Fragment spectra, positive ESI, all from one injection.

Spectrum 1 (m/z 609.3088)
strong (>30%): 89.0597 [C4H9O2+] 133.0858
medium (5-30%): 87.0440 [C4H7O2+] 90.0630 134.0891 177.1120 [C8H17O4+]
weak (<5%): 62.0604 107.0703 131.0703 178.1154 447.3466
Interpretation: C26H50NaO14+; most likely C26H50O14 as [M+Na]+. No structure assigned. This ion alone may not settle the call. Elutes at 2.9 min.

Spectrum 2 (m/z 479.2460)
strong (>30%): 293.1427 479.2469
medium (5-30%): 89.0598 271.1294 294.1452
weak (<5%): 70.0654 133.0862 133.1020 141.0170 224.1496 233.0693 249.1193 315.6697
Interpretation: Ion formula C20H40NaO11+; adduct and structure open. This ion alone may not settle the call. Elutes at 2.9 min.

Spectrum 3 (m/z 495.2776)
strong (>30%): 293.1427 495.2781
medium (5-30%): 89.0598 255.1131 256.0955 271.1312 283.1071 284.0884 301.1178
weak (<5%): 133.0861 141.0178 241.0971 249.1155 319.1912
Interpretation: Best ion formula, uncertain: C21H44NaO11+. This ion alone may not settle the call. Elutes at 3.0 min.

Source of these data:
Source: Homo sapiens
Acquired on: Q Exactive
Study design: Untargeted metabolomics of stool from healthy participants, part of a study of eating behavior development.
Material: stool
Extract: ethanol-water (9:1)
Clinical group: healthy
Method: C18 RP-UHPLC, Q Exactive, positive mode
Title: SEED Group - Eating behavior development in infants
